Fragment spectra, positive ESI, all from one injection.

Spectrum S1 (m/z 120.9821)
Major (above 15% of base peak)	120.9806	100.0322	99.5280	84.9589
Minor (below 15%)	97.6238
Likely inorganic or metal-containing ion. This scan alone may not settle the call. Eluted at 332 s.

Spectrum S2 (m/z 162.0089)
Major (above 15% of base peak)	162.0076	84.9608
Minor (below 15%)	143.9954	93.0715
Likely inorganic or metal-containing ion. This scan alone may not settle the call. Eluted at 362 s.

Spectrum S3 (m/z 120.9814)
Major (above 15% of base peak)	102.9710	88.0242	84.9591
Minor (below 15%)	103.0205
Likely inorganic or metal-containing ion. This scan alone may not settle the call. Eluted at 375 s.

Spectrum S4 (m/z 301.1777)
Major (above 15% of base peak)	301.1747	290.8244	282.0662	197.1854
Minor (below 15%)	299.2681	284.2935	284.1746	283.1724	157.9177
Best ion formula, uncertain: C17H26NaO3+. Another ion of the same compound would help confirm this. Eluted at 332 s.

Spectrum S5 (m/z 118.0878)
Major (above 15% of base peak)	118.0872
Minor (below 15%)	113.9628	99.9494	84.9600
Best ion formula, uncertain: C5H12NO2+. This scan alone may not settle the call. Eluted at 328 s.

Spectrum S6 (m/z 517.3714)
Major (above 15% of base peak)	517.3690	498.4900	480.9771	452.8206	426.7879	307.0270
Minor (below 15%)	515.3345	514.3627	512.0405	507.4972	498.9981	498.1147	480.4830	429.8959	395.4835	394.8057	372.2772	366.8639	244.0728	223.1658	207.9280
Ion formula C26H54NaO8+; adduct and structure open. Another ion of the same compound would help confirm this. Some main peaks are unassigned, so the spectrum may be mixed. Eluted at 399 s.

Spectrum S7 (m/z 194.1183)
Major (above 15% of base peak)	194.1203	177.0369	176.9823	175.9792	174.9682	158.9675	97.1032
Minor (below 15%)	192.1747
Likely inorganic or metal-containing ion. This scan alone may not settle the call. Eluted at 336 s.

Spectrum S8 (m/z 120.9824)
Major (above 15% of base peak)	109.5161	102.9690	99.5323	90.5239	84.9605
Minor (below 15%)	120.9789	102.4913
Likely inorganic or metal-containing ion. This scan alone may not settle the call. Eluted at 348 s.

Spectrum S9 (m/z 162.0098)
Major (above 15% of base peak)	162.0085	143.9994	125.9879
Likely inorganic or metal-containing ion. This scan alone may not settle the call. Eluted at 402 s.

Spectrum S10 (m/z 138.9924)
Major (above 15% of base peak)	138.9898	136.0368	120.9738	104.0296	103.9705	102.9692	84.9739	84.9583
Probably not a sample metabolite as such: calcium adduct ion, CaCH7O5+. This scan alone may not settle the call. Eluted at 368 s.

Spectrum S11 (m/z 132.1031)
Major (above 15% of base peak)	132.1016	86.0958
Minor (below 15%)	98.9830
C6H14NO2+; most likely C6H13NO2 as [M+H]+. No structure assigned. This scan alone may not settle the call. Eluted at 359 s.
Annotated peaks: 86.0958 C5H12N+ loss of CH2O2 | 132.1016 C6H14NO2+ (precursor)
Ranked candidates for C6H13NO2 [M+H]+: Isoleucine, CCC(C)C(N)C(=O)O (22%) | Leucine, CC(C)CC(N)C(=O)O (4%) | other (74%)

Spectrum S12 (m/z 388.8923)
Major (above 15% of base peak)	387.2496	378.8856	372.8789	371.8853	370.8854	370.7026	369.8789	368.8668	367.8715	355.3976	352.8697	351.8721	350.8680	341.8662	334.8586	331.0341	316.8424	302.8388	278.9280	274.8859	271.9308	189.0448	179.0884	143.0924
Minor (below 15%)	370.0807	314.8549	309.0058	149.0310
Mass differences fit 2 H2O to 352.8697, 3 H2O to 334.8586. Formula: undetermined. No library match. Eluted at 322 s.

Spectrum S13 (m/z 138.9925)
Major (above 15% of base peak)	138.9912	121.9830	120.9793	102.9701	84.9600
Probably not a sample metabolite as such: calcium adduct ion, CaCH7O5+. Eluted at 337 s.

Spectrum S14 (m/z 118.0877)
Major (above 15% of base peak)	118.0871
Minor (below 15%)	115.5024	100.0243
Best ion formula, uncertain: C5H12NO2+. This scan alone may not settle the call. Eluted at 333 s.

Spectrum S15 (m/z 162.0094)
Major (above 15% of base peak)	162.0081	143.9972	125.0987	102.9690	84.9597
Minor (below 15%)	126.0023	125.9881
Likely inorganic or metal-containing ion. Eluted at 327 s.

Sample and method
Species: Homo sapiens
MS platform: maXis
Sample metadata: material: facial skin swab; clinical group: healthy; method: C18 reverse phase, ESI positive, maXis; extract: ethanol-water 1:1
Title: Shiseido skin samples
Repository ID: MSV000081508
